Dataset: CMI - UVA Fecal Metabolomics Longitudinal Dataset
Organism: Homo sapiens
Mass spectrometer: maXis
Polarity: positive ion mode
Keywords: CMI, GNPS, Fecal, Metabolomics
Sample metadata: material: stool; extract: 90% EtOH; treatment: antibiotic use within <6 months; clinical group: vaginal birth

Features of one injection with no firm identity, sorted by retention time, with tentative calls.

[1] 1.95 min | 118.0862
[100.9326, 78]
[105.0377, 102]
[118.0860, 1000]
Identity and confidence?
Composition C5H12NO2+; not identified further. This scan alone may not settle the call.

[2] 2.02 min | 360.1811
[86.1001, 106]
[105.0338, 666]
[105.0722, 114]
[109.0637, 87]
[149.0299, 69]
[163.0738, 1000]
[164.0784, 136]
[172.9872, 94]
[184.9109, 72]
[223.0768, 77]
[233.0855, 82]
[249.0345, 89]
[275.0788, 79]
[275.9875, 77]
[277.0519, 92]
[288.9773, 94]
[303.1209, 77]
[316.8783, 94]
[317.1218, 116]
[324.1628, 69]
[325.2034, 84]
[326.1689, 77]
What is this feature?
Composition C20H26NO5+; not identified further.

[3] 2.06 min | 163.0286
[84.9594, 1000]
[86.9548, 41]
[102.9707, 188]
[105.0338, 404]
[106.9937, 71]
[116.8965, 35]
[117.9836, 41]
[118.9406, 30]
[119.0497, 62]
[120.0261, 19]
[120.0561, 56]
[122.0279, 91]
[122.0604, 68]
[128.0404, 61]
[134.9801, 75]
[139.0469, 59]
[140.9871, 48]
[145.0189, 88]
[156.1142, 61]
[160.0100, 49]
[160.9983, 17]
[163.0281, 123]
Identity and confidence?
Likely inorganic or metal-containing ion.

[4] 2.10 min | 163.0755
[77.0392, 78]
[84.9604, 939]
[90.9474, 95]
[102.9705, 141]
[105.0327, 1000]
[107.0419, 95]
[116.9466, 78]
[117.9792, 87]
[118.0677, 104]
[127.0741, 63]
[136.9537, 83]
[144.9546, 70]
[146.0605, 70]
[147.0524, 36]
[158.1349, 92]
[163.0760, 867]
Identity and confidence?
Composition C10H11O2+; not identified further. This scan alone may not settle the call.

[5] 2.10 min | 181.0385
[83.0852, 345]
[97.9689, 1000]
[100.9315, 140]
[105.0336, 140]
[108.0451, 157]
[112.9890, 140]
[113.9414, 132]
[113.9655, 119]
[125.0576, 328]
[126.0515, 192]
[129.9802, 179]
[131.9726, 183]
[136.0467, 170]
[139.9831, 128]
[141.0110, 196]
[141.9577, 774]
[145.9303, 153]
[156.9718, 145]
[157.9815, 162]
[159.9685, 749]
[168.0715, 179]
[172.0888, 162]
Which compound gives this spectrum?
Likely inorganic or metal-containing ion. This scan alone may not settle the call.

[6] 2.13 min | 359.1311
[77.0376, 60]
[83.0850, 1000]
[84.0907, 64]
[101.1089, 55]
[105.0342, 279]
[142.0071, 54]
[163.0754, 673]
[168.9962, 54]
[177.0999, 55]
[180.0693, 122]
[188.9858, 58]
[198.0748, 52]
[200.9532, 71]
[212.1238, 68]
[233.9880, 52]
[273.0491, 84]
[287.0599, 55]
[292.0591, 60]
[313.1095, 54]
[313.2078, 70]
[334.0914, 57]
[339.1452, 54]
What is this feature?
Ion formula probably C20H23O4S+.

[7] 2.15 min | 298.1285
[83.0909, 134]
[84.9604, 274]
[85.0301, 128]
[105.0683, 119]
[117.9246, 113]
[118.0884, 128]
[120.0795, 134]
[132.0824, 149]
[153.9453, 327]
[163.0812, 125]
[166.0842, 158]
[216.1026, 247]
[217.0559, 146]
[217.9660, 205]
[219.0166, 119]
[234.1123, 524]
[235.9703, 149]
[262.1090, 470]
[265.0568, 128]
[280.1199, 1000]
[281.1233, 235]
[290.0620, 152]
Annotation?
Precursor loses CH2O2 + H2O to 234.1123. Ion formula probably C14H20NO6+.

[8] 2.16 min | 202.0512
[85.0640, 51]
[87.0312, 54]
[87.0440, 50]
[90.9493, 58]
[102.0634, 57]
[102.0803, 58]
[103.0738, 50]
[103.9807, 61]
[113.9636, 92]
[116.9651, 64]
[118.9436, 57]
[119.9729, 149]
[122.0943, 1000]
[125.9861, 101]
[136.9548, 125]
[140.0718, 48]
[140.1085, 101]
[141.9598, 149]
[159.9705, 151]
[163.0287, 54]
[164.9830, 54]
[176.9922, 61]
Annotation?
Precursor loses SO3 to 122.0943. Tentatively Cyclamate, O=S(=O)(O)NC1CCCCC1 (C6H13NO3S, [M+Na]+).
Ranked candidates for C6H13NO3S [M+Na]+: Cyclamate, O=S(=O)(O)NC1CCCCC1 (58%); not listed (42%)

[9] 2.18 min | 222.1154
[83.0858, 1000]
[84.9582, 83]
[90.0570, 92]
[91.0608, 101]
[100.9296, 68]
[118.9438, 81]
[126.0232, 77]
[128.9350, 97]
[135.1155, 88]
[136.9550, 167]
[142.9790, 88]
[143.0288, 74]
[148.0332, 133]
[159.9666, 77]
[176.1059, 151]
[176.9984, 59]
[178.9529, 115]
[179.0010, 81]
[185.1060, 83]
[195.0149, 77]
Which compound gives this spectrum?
Composition C9H18NO5+; not identified further. What was isolated is the M+2 isotope of that ion.

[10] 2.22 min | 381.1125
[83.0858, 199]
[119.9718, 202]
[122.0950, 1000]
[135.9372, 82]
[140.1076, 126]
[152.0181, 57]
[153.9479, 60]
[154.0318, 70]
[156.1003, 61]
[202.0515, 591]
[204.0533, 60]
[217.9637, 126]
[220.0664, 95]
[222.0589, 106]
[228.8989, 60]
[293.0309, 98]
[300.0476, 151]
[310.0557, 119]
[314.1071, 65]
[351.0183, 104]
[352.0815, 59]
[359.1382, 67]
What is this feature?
Tentatively Cyclamate, O=S(=O)(O)NC1CCCCC1 (C6H13NO3S, [2M+Na]+). Another ion of the same compound would help confirm this.

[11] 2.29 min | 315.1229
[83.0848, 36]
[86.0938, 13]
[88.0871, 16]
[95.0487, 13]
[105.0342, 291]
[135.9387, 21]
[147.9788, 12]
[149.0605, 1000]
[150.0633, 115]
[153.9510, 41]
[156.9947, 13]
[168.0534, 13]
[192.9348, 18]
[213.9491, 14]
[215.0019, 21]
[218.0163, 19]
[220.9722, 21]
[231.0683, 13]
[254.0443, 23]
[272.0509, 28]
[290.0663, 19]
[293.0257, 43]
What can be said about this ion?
Tentatively Diethylene glycol dibenzoate, O=C(OCCOCCOC(=O)c1ccccc1)c1ccccc1 (C18H18O5, [M+H]+). Another ion of the same compound would help confirm this.

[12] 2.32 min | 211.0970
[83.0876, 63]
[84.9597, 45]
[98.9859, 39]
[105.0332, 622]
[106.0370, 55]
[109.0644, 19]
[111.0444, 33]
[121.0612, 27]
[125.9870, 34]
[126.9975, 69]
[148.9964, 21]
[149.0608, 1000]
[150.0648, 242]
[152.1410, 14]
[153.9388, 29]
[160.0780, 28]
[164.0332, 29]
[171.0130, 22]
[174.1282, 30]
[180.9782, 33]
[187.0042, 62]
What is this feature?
Likely 2-(2-Hydroxyethoxy)ethyl benzoate, O=C(OCCOCCO)c1ccccc1 (C11H14O4, [M+H]+). This scan alone may not settle the call.
Ranked candidates for C11H14O4 [M+H]+: 2-(2-Hydroxyethoxy)ethyl benzoate, O=C(OCCOCCO)c1ccccc1 (77%); not listed (23%)

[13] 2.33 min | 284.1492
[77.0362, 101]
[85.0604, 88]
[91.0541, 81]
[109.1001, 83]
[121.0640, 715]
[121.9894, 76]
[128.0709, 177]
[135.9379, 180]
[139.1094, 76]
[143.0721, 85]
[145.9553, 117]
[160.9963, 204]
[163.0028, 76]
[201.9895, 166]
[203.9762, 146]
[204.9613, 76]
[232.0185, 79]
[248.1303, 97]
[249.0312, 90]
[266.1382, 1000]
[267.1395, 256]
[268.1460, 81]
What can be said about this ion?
Precursor loses H2O to 266.1382. Ion formula probably C14H22NO5+.

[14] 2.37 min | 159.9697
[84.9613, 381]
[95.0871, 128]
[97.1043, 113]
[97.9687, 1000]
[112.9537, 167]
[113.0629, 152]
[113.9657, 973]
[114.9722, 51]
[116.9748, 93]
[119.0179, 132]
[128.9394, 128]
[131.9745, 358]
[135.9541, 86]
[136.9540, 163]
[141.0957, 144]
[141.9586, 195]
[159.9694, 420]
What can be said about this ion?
Likely inorganic or metal-containing ion.

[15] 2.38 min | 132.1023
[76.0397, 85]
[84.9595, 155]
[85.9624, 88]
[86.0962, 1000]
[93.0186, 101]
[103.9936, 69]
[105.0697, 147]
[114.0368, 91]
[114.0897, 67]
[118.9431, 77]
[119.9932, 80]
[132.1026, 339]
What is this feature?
Precursor loses CH2O2 to 86.0962. Likely formula C6H13NO2 ([M+H]+, ion C6H14NO2+). Likely class: Carboxylic acids and derivatives. This scan alone may not settle the call.
Ranked candidates for C6H13NO2 [M+H]+: Leucine, CC(C)CC(N)C(=O)O (31%); Isoleucine, CCC(C)C(N)C(=O)O (4%); not listed (65%)
